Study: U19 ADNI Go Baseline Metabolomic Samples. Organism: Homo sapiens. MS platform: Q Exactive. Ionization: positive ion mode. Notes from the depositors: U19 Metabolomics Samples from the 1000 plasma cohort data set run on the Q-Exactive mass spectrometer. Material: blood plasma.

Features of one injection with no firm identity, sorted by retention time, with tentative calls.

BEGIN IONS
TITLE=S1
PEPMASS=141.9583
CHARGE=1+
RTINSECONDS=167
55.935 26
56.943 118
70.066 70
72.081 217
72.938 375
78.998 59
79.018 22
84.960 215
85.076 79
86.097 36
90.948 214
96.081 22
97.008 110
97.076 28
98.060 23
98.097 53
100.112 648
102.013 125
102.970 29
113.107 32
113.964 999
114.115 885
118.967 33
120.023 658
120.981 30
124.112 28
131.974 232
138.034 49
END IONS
Probably not a sample metabolite as such: iron adduct ion, FeC3H4NO2+. Estimated probability 0.97.

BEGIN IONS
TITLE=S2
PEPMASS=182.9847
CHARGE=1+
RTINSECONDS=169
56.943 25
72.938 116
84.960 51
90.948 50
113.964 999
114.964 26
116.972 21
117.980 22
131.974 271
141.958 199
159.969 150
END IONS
Likely inorganic or metal-containing ion. Estimated probability 0.80.

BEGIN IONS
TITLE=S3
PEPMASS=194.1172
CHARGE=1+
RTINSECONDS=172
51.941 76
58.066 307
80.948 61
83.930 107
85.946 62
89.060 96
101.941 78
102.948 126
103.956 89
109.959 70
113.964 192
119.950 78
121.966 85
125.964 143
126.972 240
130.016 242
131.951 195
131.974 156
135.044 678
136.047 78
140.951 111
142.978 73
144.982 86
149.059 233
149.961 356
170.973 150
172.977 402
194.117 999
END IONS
Composition C11H16NO2+; not identified further. A better scan would help confirm this. Some main peaks are unassigned, so the spectrum may be mixed.

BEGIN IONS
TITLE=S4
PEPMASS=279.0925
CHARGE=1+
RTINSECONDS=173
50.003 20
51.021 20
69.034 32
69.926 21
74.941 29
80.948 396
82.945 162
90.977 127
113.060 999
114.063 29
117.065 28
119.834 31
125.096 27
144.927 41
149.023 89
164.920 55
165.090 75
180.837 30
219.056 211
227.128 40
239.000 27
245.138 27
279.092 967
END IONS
Best ion formula, uncertain: C18H16OP+. Some main peaks are unassigned, so the spectrum may be mixed.

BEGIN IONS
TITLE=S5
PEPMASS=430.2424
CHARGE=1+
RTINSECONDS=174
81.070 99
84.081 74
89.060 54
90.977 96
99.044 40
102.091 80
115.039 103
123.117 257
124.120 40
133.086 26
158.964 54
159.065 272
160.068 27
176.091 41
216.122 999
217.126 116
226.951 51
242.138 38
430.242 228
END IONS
[M+H]+ of C21H35NO8, probably COC(=O)CCC(=O)OCCN1C(C)(C)CC(OC(=O)CCC(=O)OC)CC1(C)C. Likely class: Carboxylic acids and derivatives. Estimated probability 0.77.
Peak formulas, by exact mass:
  m/z 81.070 C6H9+
  m/z 84.081 C5H10N+ tetrahydropyridinium (piperidine type)
  m/z 89.060 C4H9O2+ from *CCC(=O)OC
  m/z 99.044 C5H7O2+
  m/z 102.091 C5H12NO+
  m/z 115.039 C5H7O3+ from *C(=O)CCC(=O)OC
  m/z 123.117 C9H15+
  m/z 159.065 C7H11O4+ from *CCOC(=O)CCC(=O)OC
  m/z 176.091 C7H14NO4+
  m/z 216.122 C10H18NO4+
  m/z 430.242 C21H36NO8+ (precursor)
Structure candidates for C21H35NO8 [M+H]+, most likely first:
  COC(=O)CCC(=O)OCCN1C(C)(C)CC(OC(=O)CCC(=O)OC)CC1(C)C: 0.77
  not listed: 0.23

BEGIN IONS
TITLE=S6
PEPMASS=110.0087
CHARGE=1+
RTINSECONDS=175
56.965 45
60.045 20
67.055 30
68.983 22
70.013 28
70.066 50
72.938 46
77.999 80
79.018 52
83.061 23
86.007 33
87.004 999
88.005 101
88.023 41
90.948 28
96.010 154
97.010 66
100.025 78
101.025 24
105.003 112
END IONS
Probably not a sample metabolite as such: magnesium adduct ion, MgC3H4NO2+. Estimated probability 0.94.

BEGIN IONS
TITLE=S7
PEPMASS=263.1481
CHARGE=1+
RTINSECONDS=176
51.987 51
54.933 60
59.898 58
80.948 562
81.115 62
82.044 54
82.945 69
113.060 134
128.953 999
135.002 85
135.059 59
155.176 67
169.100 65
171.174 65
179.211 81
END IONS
Composition C12H23O6+; not identified further. A better scan would help confirm this. Some main peaks are unassigned, so the spectrum may be mixed.

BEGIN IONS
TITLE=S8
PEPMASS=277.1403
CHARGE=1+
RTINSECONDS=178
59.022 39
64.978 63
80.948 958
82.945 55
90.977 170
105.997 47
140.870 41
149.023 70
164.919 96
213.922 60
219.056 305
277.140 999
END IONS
Composition C14H22NaO4+; not identified further. This ion alone may not settle the call. Some main peaks are unassigned, so the spectrum may be mixed.

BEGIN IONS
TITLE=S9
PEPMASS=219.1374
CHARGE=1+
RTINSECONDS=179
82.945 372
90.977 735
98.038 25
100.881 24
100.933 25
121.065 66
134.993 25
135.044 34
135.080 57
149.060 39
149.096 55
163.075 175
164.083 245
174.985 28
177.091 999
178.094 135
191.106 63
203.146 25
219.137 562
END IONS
Likely formula C14H18O2 ([M+H]+, ion C14H19O2+). Estimated probability 0.74.
Peak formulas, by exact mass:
  m/z 121.065 C8H9O+ (loss of C6H10O)
  m/z 135.080 C9H11O+ (loss of C5H8O)
  m/z 149.096 C10H13O+ (loss of C4H6O)
  m/z 163.075 C10H11O2+ (loss of C4H8)
  m/z 164.083 C10H12O2+•
  m/z 177.091 C11H13O2+ (loss of C3H6)
  m/z 191.106 C12H15O2+ (loss of C2H4)
  m/z 219.137 C14H19O2+ (precursor)
Structure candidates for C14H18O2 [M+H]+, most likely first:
  2,2,7,7-tetramethyl-3,6-dihydrofuro[3,2-g][1]benzofuran, CC1(C)Cc2ccc3c(c2O1)OC(C)(C)C3: 0.37
  2,2-dimethyl-7-(2-methylprop-2-enoxy)-3H-1-benzofuran, C=C(C)COc1cccc2c1OC(C)(C)C2: 0.16
  3,8-dimethyl-2,3,4,7,8,9-hexahydropyrano[2,3-g]chromene, CC1COc2cc3c(cc2C1)OCC(C)C3: 0.06
  not listed: 0.41

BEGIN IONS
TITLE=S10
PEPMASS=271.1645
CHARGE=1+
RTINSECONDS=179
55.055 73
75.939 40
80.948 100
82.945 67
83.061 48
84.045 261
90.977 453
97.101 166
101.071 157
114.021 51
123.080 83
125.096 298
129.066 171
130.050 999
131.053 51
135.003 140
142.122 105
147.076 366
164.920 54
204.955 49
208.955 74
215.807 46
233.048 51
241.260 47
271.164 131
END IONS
Probably FA 8:1 amide of glutamine, C13H22N2O4, as [M+H]+. Estimated probability 0.76.
Peak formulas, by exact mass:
  m/z 55.055 C4H7+
  m/z 83.061 C4H7N2+
  m/z 84.045 C4H6NO+
  m/z 97.101 C7H13+
  m/z 101.071 C4H9N2O+
  m/z 123.080 C8H11O+
  m/z 125.096 C8H13O+
  m/z 129.066 C5H9N2O2+
  m/z 130.050 C5H8NO3+
  m/z 142.122 C8H16NO+
  m/z 147.076 C5H11N2O3+
  m/z 271.164 C13H23N2O4+ (precursor)

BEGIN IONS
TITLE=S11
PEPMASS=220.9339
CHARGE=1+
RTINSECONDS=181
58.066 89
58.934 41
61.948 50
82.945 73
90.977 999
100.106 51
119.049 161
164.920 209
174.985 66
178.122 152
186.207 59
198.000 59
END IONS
Likely inorganic or metal-containing ion. A better scan would help confirm this. Estimated probability 0.78.

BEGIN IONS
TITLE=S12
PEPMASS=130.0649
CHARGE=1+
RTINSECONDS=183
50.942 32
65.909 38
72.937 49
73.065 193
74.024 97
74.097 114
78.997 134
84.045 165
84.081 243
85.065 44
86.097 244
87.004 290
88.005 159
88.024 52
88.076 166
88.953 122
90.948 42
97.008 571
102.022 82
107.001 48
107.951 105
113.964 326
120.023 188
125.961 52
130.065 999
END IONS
Composition C9H8N+; not identified further. May be an in-source fragment. Some main peaks are unassigned, so the spectrum may be mixed.

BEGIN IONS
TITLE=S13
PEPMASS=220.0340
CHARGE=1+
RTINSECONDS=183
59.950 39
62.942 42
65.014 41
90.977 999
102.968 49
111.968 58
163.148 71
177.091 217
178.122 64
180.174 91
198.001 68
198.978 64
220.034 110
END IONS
Likely inorganic or metal-containing ion. A better scan would help confirm this. Estimated probability 0.78.

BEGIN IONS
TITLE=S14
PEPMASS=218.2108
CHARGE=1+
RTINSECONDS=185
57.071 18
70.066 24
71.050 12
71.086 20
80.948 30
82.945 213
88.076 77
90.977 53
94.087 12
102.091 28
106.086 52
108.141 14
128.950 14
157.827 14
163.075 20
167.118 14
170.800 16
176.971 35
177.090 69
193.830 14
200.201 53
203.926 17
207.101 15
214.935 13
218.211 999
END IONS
Composition C12H28NO2+; not identified further.

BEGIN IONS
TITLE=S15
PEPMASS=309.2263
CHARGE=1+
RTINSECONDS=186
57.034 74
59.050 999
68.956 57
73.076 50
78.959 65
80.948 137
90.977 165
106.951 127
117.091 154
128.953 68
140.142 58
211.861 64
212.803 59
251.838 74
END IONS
Tentatively PPG (5), CC(O)COC(C)COC(C)COC(C)COC(C)CO (C15H32O6, [M+H]+). Likely class: Organooxygen compounds. A better scan would help confirm this. Estimated probability 0.53.
Peak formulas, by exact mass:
  m/z 57.034 C3H5O+
  m/z 59.050 C3H7O+
  m/z 117.091 C6H13O2+
Structure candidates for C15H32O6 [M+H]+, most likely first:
  PPG (5), CC(O)COC(C)COC(C)COC(C)COC(C)CO: 0.53
  CC(O)COC(C)COCC(C)OCC(C)OCC(C)O: 0.06
  not listed: 0.41

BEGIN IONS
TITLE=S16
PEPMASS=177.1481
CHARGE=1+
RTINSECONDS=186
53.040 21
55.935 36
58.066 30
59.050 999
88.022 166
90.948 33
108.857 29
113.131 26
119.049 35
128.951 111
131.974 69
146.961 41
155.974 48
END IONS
Best ion formula, uncertain: C9H21O3+. Likely class: Organooxygen compounds. Estimated probability 0.85.
Peak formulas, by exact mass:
  m/z 59.050 C3H7O+

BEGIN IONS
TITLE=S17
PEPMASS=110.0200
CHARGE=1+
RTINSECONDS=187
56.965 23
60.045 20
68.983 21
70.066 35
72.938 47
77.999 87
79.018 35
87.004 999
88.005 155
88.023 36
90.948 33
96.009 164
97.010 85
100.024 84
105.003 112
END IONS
Probably not a sample metabolite as such: magnesium adduct ion, MgC2H4N3O+. Estimated probability 0.91.

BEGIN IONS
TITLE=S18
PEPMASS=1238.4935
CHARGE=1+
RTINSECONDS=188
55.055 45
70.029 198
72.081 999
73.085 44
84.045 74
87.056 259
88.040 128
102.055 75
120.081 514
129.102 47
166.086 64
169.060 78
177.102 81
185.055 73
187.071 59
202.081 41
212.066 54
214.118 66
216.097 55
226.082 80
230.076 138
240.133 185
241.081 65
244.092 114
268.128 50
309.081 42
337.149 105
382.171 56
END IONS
By mass alone: 169.060 C7H9N2O3+, 120.081 C8H10N+, 102.055 C4H8NO2+, 88.040 C3H6NO2+, 87.056 C3H7N2O+, 84.045 C4H6NO+. Commonly read as 120.081 (phenylalanine immonium), though other structures fit.

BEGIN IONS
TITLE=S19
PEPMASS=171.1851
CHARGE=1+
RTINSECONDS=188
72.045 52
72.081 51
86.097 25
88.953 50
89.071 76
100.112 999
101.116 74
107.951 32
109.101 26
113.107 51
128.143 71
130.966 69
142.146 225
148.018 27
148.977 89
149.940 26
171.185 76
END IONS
Likely formula C10H22N2 ([M+H]+, ion C10H23N2+). Estimated probability 0.89.
Peak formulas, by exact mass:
  m/z 72.081 C4H10N+ (loss of C6H13N)
  m/z 100.112 C6H14N+ (loss of C4H9N)
  m/z 113.107 C6H13N2+ (loss of C4H10)
  m/z 128.143 C8H18N+ (loss of C2H5N)
  m/z 171.185 C10H23N2+ (precursor)
Structure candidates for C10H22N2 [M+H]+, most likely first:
  N,N,N',N'-tetraethylethene-1,2-diamine, CCN(C=CN(CC)CC)CC: 0.17
  not listed: 0.83
